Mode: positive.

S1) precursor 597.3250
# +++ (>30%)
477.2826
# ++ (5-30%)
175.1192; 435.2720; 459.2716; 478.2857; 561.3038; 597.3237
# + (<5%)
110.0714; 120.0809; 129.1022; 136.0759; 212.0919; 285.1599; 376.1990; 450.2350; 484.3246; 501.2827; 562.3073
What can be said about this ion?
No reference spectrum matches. No confident formula. Losses from the precursor: 2 H2O to 561.3038. Observed at 164 s.

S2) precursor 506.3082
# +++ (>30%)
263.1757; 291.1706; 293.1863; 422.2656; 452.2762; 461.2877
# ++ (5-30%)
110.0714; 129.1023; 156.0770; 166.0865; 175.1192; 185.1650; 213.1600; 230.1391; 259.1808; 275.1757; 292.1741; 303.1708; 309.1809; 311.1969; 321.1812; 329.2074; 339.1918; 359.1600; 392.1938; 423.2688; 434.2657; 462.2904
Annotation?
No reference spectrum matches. No confident formula. Losses from the precursor: CH3NO to 461.2877, 3 H2O to 452.2762. By mass alone: 156.0770 C6H10N3O2+, 110.0714 C5H8N3+. Observed at 164 s.

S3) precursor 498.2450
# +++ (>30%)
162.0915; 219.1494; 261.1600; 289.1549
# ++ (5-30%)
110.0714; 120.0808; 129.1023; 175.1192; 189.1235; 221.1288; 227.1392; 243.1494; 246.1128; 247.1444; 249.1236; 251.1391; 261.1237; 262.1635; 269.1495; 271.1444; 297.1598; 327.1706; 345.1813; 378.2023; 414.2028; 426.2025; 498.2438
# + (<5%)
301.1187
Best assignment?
C23H36N3O9+; most likely C23H35N3O9 as [M+H]+. No structure assigned. Observed at 165 s.
Assigned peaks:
- 498.2438 = C23H36N3O9+ precursor
- 426.2025 = C23H28N3O5+ (loss of H8O4)
- 414.2028 = C22H28N3O5+ (loss of CH8O4)
- 378.2023 = C19H28N3O5+ (loss of C4H8O4)
- 345.1813 = C19H25N2O4+ (loss of C4H11NO5)
- 289.1549 = C16H21N2O3+
- 271.1444 = C16H19N2O2+
- 269.1495 = C13H21N2O4+
- 261.1600 = C15H21N2O2+
- 261.1237 = C14H17N2O3+
- 251.1391 = C13H19N2O3+
- 249.1236 = C13H17N2O3+
- 247.1444 = C14H19N2O2+
- 246.1128 = C14H16NO3+
- 243.1494 = C15H19N2O+
- 227.1392 = C11H19N2O3+
- 221.1288 = C12H17N2O2+
- 219.1494 = C13H19N2O+
- 189.1235 = C8H17N2O3+
- 162.0915 = C10H12NO+
- 110.0714 = C5H8N3+

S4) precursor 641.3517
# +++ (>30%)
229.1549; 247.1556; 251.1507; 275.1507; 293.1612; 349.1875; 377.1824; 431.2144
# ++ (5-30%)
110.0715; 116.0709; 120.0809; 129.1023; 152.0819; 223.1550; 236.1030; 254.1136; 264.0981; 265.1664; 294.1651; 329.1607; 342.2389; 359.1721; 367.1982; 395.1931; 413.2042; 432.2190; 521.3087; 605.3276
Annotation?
C29H49N6O10+; most likely C29H48N6O10 as [M+H]+. No structure assigned. A better scan would help confirm this. Observed at 166 s.
Assigned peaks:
- 605.3276 = C29H45N6O8+ (loss of 2 H2O)
- 431.2144 = C18H31N4O8+
- 413.2042 = C18H29N4O7+
- 367.1982 = C17H27N4O5+
- 359.1721 = C18H23N4O4+
- 349.1875 = C17H25N4O4+
- 342.2389 = C17H32N3O4+
- 293.1612 = C14H21N4O3+
- 275.1507 = C14H19N4O2+
- 265.1664 = C13H21N4O2+
- 264.0981 = C12H14N3O4+
- 254.1136 = C11H16N3O4+
- 251.1507 = C12H19N4O2+
- 247.1556 = C13H19N4O+
- 236.1030 = C11H14N3O3+
- 229.1549 = C11H21N2O3+
- 152.0819 = C7H10N3O+
- 116.0709 = C5H10NO2+
- 110.0715 = C5H8N3+

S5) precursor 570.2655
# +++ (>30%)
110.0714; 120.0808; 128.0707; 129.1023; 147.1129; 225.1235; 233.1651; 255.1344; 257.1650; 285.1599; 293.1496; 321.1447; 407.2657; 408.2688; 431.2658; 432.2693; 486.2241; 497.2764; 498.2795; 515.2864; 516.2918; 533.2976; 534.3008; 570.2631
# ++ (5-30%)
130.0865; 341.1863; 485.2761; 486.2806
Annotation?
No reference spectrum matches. No confident formula. By mass alone: 147.1129 C6H15N2O2+, 130.0865 C6H12NO2+, 128.0707 C6H10NO2+, 110.0714 C5H8N3+. Observed at 166 s.

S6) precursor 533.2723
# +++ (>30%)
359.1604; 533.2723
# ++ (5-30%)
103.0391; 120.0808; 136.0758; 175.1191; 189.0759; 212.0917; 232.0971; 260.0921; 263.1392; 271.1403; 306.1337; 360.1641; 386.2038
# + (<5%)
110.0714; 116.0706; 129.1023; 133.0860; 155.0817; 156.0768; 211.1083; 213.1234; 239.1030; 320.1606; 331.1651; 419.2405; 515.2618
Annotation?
C25H37N6O7+; most likely C25H36N6O7 as [M+H]+. No structure assigned. Observed at 167 s.
Assigned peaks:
- 533.2723 = C25H37N6O7+ precursor
- 515.2618 = C25H35N6O6+ (loss of H2O)
- 419.2405 = C20H31N6O4+ (loss of C5H6O3)
- 386.2038 = C16H28N5O6+ (loss of C9H9NO)
- 359.1604 = C19H23N2O5+ (loss of C6H14N4O2)
- 331.1651 = C18H23N2O4+
- 320.1606 = C16H22N3O4+
- 306.1337 = C16H20NO5+
- 271.1403 = C11H19N4O4+
- 263.1392 = C14H19N2O3+
- 260.0921 = C14H14NO4+
- 239.1030 = C11H15N2O4+
- 232.0971 = C13H14NO3+
- 213.1234 = C10H17N2O3+
- 212.0917 = C10H14NO4+
- 211.1083 = C10H15N2O3+
- 189.0759 = C8H13O5+
- 175.1191 = C6H15N4O2+
- 156.0768 = C6H10N3O2+
- 155.0817 = C7H11N2O2+
- 136.0758 = C8H10NO+
- 116.0706 = C5H10NO2+
- 110.0714 = C5H8N3+
- 103.0391 = C4H7O3+

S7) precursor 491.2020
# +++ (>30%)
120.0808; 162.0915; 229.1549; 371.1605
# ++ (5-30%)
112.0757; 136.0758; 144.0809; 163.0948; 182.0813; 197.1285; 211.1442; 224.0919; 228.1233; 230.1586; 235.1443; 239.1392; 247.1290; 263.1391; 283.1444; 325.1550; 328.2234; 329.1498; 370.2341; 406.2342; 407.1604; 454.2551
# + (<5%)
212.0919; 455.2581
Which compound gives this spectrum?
Tentative composition C24H31N2O9+. Observed at 167 s.
Assigned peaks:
- 407.1604 = C23H23N2O5+ (loss of CH8O4)
- 371.1605 = C20H23N2O5+ (loss of C4H8O4)
- 329.1498 = C18H21N2O4+ (loss of C6H10O5)
- 325.1550 = C19H21N2O3+ (loss of C5H10O6)
- 283.1444 = C17H19N2O2+
- 263.1391 = C14H19N2O3+
- 247.1290 = C10H19N2O5+
- 239.1392 = C12H19N2O3+
- 235.1443 = C13H19N2O2+
- 229.1549 = C11H21N2O3+
- 228.1233 = C11H18NO4+
- 224.0919 = C11H14NO4+
- 212.0919 = C10H14NO4+
- 211.1442 = C11H19N2O2+
- 197.1285 = C10H17N2O2+
- 182.0813 = C9H12NO3+
- 162.0915 = C10H12NO+
- 144.0809 = C10H10N+
- 136.0758 = C8H10NO+
- 112.0757 = C6H10NO+

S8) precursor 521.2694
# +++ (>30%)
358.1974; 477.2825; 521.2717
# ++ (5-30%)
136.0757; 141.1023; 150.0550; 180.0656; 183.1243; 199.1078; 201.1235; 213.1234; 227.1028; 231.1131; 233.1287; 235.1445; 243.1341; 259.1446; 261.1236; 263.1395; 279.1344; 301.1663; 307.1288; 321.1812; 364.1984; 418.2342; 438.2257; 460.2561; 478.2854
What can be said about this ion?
Tentative composition C23H41N2O11+. A better scan would help confirm this. Observed at 168 s.
Assigned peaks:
- 521.2717 = C23H41N2O11+ precursor
- 477.2825 = C22H41N2O9+ (loss of CO2)
- 460.2561 = C22H38NO9+ (loss of CH3NO2)
- 279.1344 = C14H19N2O4+
- 263.1395 = C14H19N2O3+
- 261.1236 = C14H17N2O3+
- 259.1446 = C15H19N2O2+
- 243.1341 = C11H19N2O4+
- 235.1445 = C13H19N2O2+
- 233.1287 = C13H17N2O2+
- 231.1131 = C13H15N2O2+
- 227.1028 = C10H15N2O4+
- 213.1234 = C10H17N2O3+
- 201.1235 = C9H17N2O3+
- 199.1078 = C9H15N2O3+
- 180.0656 = C9H10NO3+
- 150.0550 = C8H8NO2+
- 141.1023 = C7H13N2O+
- 136.0757 = C8H10NO+

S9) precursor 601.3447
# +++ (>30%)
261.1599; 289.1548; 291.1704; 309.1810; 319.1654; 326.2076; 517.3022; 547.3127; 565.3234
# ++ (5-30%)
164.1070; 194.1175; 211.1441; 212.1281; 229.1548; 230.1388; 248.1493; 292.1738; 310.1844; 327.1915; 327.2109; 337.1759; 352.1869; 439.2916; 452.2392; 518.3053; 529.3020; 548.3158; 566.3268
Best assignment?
C28H49N4O10+; most likely C28H48N4O10 as [M+H]+. No structure assigned. Observed at 168 s.
Assigned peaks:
- 565.3234 = C28H45N4O8+ (loss of 2 H2O)
- 547.3127 = C28H43N4O7+ (loss of 3 H2O)
- 452.2392 = C22H34N3O7+ (loss of C6H15NO3)
- 439.2916 = C22H39N4O5+ (loss of C6H10O5)
- 352.1869 = C17H26N3O5+
- 337.1759 = C17H25N2O5+
- 327.1915 = C16H27N2O5+
- 326.2076 = C16H28N3O4+
- 319.1654 = C17H23N2O4+
- 309.1810 = C16H25N2O4+
- 291.1704 = C16H23N2O3+
- 289.1548 = C16H21N2O3+
- 261.1599 = C15H21N2O2+
- 248.1493 = C11H22NO5+
- 230.1388 = C11H20NO4+
- 229.1548 = C11H21N2O3+
- 212.1281 = C11H18NO3+
- 211.1441 = C11H19N2O2+
- 194.1175 = C11H16NO2+
- 164.1070 = C10H14NO+

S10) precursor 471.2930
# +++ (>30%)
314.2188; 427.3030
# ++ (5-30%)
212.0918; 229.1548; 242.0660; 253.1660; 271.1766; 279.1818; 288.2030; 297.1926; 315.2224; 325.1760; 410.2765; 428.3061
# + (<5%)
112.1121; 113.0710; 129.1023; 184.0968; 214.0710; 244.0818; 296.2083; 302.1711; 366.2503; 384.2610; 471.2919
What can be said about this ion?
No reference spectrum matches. No confident formula. Losses from the precursor: CO2 to 427.3030. Observed at 168 s.

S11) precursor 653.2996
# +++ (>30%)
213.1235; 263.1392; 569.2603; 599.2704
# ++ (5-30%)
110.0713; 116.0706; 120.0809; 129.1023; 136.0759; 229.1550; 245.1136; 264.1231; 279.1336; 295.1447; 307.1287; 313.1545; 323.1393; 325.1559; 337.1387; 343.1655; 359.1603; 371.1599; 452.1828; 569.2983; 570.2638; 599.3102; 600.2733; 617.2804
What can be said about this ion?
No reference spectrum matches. No confident formula. Losses from the precursor: 2 H2O to 617.2804. By mass alone: 136.0759 C8H10NO+, 116.0706 C5H10NO2+, 110.0713 C5H8N3+. Observed at 169 s.

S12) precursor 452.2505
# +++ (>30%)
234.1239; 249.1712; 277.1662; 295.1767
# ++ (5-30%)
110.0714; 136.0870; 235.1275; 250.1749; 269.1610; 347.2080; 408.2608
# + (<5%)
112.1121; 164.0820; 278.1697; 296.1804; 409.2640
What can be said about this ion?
Tentative composition C21H34N5O6+. Observed at 170 s.
Assigned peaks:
- 408.2608 = C20H34N5O4+ (loss of CO2)
- 347.2080 = C18H27N4O3+ (loss of C3H7NO3)
- 295.1767 = C14H23N4O3+ (loss of C7H11NO3)
- 277.1662 = C14H21N4O2+ (loss of C7H13NO4)
- 269.1610 = C12H21N4O3+ (loss of C9H13NO3)
- 249.1712 = C13H21N4O+
- 234.1239 = C12H16N3O2+
- 136.0870 = C7H10N3+
- 110.0714 = C5H8N3+

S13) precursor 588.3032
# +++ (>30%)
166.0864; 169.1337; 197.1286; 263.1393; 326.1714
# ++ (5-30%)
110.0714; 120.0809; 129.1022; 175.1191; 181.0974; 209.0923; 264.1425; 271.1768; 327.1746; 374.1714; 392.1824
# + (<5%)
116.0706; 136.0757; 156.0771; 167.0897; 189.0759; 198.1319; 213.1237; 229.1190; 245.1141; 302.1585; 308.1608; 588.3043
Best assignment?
Likely CC(C)C(NC(=O)C1CCCN1)C(=O)NC(CCC(=O)O)C(=O)N1CCCC1C(=O)NC(Cc1ccccc1)C(=O)O or a close isomer (C29H41N5O8, [M+H]+). Observed at 171 s.
Assigned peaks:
- 588.3043 = C29H42N5O8+ precursor
- 392.1824 = C19H26N3O6+ (loss of C10H16N2O2)
- 374.1714 = C19H24N3O5+
- 326.1714 = C15H24N3O5+
- 308.1608 = C15H22N3O4+
- 271.1768 = C12H23N4O3+
- 263.1393 = C14H19N2O3+
- 229.1190 = C10H17N2O4+
- 213.1237 = C10H17N2O3+
- 209.0923 = C10H13N2O3+
- 197.1286 = C10H17N2O2+
- 189.0759 = C8H13O5+
- 181.0974 = C9H13N2O2+
- 175.1191 = C6H15N4O2+
- 169.1337 = C9H17N2O+
- 166.0864 = C9H12NO2+
- 136.0757 = C8H10NO+
- 116.0706 = C5H10NO2+
- 110.0714 = C5H8N3+
Chance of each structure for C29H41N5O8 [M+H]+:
- CC(C)C(NC(=O)C1CCCN1)C(=O)NC(CCC(=O)O)C(=O)N1CCCC1C(=O)NC(Cc1ccccc1)C(=O)O: 0.79
- other: 0.21

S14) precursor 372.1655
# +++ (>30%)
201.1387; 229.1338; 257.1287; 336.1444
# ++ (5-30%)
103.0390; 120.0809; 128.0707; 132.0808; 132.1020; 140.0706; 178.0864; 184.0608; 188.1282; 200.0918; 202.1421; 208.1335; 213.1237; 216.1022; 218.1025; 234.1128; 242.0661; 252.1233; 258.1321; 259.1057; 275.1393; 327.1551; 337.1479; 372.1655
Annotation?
Ion formula C17H26NO8+; adduct and structure open. A better scan would help confirm this. Observed at 171 s.

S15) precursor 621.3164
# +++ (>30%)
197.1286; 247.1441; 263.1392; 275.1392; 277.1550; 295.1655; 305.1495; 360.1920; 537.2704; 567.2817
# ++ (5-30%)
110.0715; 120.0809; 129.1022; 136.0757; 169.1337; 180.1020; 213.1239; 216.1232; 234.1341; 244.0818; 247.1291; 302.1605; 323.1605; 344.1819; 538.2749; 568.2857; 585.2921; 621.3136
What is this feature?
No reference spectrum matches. No confident formula. By mass alone: 169.1337 C9H17N2O+, 136.0757 C8H10NO+, 110.0715 C5H8N3+. Observed at 172 s.

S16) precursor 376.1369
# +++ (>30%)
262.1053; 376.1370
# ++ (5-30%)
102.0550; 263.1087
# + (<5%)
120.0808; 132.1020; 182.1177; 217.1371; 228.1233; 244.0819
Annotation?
Tentative composition C17H23NNaO7+. Observed at 172 s.
Assigned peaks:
- 376.1370 = C17H23NNaO7+ precursor
- 262.1053 = C12H17NNaO4+ (loss of C5H6O3)
- 102.0550 = C4H8NO2+

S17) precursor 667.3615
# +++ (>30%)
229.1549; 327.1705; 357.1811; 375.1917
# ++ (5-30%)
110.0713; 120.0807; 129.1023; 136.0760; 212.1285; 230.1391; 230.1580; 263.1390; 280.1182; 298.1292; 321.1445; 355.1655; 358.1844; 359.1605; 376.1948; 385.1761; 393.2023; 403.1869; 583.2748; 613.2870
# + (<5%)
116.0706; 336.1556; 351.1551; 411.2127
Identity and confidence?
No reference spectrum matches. No confident formula. By mass alone: 136.0760 C8H10NO+, 110.0713 C5H8N3+. Observed at 173 s.

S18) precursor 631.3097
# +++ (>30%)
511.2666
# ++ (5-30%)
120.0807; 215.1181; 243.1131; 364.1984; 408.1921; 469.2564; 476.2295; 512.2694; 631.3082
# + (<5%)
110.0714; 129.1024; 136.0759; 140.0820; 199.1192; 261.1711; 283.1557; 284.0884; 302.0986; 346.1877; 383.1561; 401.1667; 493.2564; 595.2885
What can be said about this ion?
Tentative composition C30H43N6O9+. Observed at 174 s.
Assigned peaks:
- 631.3082 = C30H43N6O9+ precursor
- 595.2885 = C30H39N6O7+ (loss of 2 H2O)
- 476.2295 = C25H34NO8+ (loss of C5H9N5O)
- 469.2564 = C24H33N6O4+ (loss of C6H10O5)
- 408.1921 = C23H26N3O4+
- 383.1561 = C16H23N4O7+
- 243.1131 = C14H15N2O2+
- 215.1181 = C13H15N2O+

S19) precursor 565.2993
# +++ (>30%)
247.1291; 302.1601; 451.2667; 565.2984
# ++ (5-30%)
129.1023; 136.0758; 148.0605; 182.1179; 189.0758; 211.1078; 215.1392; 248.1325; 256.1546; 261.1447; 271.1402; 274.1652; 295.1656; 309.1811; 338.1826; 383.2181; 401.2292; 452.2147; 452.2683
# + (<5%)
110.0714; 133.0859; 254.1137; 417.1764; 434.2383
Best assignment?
C26H41N6O8+; most likely C26H40N6O8 as [M+H]+. No structure assigned. Observed at 174 s.
Assigned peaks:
- 565.2984 = C26H41N6O8+ precursor
- 452.2147 = C20H30N5O7+ (loss of C6H11NO)
- 451.2667 = C21H35N6O5+ (loss of C5H6O3)
- 417.1764 = C20H25N4O6+ (loss of C6H16N2O2)
- 338.1826 = C15H24N5O4+
- 309.1811 = C16H25N2O4+
- 302.1601 = C14H24NO6+
- 295.1656 = C15H23N2O4+
- 274.1652 = C13H24NO5+
- 271.1402 = C11H19N4O4+
- 261.1447 = C11H21N2O5+
- 256.1546 = C13H22NO4+
- 254.1137 = C11H16N3O4+
- 247.1291 = C10H19N2O5+
- 215.1392 = C10H19N2O3+
- 211.1078 = C10H15N2O3+
- 189.0758 = C8H13O5+
- 182.1179 = C10H16NO2+
- 148.0605 = C5H10NO4+
- 136.0758 = C8H10NO+
- 133.0859 = C6H13O3+
- 110.0714 = C5H8N3+

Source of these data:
Species: Viridibacillus sp. OK051
Acquired on: Q Exactive
Sample metadata: method: C18 reverse phase, positive mode, Q Exactive; material: culture supernatant; extract: methanol-water (1:1); strain: Viridibacillus sp. OK051; medium: R2A
Title: Populus trees 153 microbial isolates
Tags: Populus tree, Plant-microbiome
